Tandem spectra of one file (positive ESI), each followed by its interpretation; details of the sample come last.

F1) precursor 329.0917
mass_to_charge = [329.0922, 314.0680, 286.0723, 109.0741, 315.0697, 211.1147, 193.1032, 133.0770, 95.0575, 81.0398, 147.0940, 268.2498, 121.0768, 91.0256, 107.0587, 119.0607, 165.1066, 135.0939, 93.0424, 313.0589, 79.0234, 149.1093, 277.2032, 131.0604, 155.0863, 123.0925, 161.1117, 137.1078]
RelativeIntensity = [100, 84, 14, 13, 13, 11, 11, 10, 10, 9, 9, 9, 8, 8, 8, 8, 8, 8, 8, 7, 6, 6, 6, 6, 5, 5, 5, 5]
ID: Small ions: 155.0863 C12H11+, 137.1078 C8H13N2+, 131.0604 C8H7N2+, 123.0925 C7H11N2+, 119.0607 C7H7N2+. RT 280 s.

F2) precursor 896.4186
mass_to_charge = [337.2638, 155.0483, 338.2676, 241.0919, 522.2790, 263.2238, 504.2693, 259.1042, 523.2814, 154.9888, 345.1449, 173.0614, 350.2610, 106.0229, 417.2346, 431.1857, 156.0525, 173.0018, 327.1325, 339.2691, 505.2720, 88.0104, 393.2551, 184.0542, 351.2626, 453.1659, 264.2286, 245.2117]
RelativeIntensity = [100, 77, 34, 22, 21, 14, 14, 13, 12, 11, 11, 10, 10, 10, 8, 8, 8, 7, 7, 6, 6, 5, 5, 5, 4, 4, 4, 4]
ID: Tentative composition C40H66NO21+. This ion alone may not settle the call. RT 285 s.
Fragment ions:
155.0483: C11H7O+
241.0919: C8H17O8+
245.2117: C14H29O3+
259.1042: C11H17NO6+•
263.2238: C17H29NO+•
350.2610: C25H34O+•
417.2346: C17H37O11+
431.1857: C27H27O5+
453.1659: C36H21+
504.2693: C28H40O8+•

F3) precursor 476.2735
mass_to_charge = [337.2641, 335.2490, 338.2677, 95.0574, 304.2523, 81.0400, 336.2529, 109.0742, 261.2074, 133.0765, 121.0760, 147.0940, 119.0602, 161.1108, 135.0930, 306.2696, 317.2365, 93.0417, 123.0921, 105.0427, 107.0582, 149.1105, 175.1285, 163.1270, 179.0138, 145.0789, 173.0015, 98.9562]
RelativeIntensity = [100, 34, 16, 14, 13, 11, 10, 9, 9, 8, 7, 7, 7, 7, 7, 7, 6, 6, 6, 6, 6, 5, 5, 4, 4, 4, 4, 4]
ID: Small ions: 123.0921 C7H11N2+, 121.0760 C7H9N2+, 119.0602 C7H7N2+. RT 287 s.

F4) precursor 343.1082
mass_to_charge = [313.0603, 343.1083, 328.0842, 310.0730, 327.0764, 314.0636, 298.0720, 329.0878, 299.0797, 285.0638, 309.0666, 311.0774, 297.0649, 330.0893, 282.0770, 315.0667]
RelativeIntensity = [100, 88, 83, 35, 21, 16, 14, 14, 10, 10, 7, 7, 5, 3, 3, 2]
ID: Candidate ion formulas, none certain: C12H25O7P2+, score 0.44; C13H19N4O5S+, score 0.08. RT 289 s.

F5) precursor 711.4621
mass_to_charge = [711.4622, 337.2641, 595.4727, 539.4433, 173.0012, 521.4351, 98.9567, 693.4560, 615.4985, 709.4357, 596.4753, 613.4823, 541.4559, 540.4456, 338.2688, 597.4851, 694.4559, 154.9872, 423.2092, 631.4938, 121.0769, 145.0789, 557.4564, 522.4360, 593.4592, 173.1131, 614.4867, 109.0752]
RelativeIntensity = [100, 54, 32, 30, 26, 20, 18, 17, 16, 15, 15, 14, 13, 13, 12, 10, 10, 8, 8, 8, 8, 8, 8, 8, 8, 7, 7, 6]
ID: Losses from the precursor: HPO3 to 631.4938, H3PO4 to 613.4823. Small ions: 109.0752 C6H9N2+. RT 300 s.

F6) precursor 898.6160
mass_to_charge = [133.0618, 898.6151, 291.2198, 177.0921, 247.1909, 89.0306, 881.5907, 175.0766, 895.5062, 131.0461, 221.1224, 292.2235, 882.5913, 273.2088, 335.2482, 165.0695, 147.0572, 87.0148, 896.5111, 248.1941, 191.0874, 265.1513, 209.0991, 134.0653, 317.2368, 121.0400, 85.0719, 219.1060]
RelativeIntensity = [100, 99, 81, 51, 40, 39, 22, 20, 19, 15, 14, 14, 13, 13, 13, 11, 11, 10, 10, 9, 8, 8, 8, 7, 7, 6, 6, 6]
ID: Losses from the precursor: NH3 to 881.5907. RT 321 s.

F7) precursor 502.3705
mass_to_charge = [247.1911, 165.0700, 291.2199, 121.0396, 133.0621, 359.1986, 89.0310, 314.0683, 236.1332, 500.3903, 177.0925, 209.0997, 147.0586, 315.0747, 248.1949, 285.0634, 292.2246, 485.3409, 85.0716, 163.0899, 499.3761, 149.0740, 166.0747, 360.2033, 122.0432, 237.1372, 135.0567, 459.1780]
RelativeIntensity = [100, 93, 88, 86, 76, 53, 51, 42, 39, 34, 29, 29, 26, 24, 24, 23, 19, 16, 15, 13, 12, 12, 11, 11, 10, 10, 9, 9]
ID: Losses from the precursor: NH3 to 485.3409. RT 327 s.

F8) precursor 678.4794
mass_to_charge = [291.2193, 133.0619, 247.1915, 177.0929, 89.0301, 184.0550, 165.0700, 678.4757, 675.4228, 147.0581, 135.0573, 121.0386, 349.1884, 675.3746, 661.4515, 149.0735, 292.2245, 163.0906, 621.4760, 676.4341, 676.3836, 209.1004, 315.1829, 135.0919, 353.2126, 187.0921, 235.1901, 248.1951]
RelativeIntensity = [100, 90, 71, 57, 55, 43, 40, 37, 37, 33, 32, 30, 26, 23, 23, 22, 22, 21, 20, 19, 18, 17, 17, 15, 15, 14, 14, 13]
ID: Losses from the precursor: NH3 to 661.4515. Small ions: 135.0919 C8H11N2+. RT 329 s.

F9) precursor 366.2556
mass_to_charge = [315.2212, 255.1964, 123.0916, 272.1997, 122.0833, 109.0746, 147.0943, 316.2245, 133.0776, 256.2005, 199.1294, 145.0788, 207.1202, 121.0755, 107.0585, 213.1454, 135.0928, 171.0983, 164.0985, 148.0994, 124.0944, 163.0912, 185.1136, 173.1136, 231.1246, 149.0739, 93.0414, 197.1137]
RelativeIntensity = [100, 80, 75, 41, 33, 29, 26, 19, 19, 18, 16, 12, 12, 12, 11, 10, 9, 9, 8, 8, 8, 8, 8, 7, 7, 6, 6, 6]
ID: Small ions: 123.0916 C7H11N2+, 121.0755 C7H9N2+. RT 338 s.

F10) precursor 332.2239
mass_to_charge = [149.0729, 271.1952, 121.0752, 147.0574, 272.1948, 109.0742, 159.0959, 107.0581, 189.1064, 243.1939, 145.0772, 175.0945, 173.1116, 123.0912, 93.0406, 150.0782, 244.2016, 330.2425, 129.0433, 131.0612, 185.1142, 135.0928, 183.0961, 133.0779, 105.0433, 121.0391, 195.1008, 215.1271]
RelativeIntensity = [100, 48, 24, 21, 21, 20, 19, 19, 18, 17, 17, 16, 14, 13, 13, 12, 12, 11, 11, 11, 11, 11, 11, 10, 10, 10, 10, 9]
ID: Small ions: 123.0912 C7H11N2+, 121.0752 C7H9N2+. RT 339 s.

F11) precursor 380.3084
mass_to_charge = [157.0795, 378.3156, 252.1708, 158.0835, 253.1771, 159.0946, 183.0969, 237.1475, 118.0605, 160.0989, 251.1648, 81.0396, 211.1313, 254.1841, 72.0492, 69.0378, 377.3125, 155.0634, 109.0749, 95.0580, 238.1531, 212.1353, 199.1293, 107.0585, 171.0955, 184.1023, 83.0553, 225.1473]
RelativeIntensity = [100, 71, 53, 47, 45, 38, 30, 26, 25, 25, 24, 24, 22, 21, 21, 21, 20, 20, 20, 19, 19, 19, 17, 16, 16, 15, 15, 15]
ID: Not annotated. RT 353 s.

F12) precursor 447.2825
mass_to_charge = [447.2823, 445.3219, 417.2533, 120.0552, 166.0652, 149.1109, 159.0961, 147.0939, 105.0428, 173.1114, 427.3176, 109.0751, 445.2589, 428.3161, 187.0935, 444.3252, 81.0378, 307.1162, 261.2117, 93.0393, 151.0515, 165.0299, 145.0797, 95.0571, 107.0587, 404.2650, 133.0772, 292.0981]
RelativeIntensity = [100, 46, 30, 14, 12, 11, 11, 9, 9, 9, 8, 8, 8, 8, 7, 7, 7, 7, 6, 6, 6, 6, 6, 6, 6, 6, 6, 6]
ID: Small ions: 120.0552 C6H6N3+, 109.0751 C6H9N2+. RT 360 s.

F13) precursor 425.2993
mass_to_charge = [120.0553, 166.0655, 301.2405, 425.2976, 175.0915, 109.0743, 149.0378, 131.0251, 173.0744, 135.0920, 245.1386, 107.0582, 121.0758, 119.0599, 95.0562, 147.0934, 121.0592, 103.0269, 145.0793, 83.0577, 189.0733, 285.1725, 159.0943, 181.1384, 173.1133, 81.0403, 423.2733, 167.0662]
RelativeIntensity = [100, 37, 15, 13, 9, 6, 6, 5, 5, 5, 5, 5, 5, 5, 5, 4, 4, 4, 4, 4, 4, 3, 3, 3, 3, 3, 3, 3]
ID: Small ions: 135.0920 C8H11N2+, 120.0553 C6H6N3+. RT 360 s.

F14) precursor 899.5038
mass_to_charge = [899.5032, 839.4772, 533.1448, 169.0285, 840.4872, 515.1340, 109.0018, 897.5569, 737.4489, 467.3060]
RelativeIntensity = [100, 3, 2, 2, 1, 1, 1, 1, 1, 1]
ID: Losses from the precursor: C2H4O2 to 839.4772, C6H10O5 to 737.4489. RT 361 s.

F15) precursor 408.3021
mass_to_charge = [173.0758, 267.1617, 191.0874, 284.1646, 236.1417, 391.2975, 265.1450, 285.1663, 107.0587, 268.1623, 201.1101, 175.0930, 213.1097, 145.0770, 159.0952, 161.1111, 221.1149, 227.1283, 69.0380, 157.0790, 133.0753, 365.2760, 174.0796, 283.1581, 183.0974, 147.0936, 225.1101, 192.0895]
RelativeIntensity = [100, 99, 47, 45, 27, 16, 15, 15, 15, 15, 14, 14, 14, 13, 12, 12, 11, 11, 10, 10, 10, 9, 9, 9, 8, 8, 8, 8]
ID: Small ions: 133.0753 C8H9N2+. RT 373 s.

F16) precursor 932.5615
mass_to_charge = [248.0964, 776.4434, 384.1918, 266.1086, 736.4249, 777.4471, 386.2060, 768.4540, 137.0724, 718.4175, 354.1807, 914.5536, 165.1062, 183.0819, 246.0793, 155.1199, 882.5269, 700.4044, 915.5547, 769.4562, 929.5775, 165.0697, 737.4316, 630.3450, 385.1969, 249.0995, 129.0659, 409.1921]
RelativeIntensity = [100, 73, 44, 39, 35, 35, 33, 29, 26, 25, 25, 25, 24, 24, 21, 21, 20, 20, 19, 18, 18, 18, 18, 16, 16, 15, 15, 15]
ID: Small ions: 129.0659 C5H9N2O2+. RT 383 s.

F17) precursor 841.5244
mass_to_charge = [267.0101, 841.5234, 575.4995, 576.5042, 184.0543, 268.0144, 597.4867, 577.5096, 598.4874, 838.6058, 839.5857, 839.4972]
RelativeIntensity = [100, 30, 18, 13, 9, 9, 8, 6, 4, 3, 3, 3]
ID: Tentative composition C45H78O12P+. This ion alone may not settle the call. RT 399 s.
Fragment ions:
267.0101: C4H12O11P+
841.5234: C45H78O12P+ (precursor)

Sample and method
Species: Cortinarius flexipes
MS platform: impact HD
Study design: Wild mushroom fruiting bodies collected at a regional mushroom festival were profiled by untargeted LC-MS/MS to catalogue their metabolites. Samples are many different species with no treatment groups; blanks and QC runs are included.
Sample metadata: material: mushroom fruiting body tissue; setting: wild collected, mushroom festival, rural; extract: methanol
Dataset: Mount Pisgah Mushrooms 2019 Samples
Accession: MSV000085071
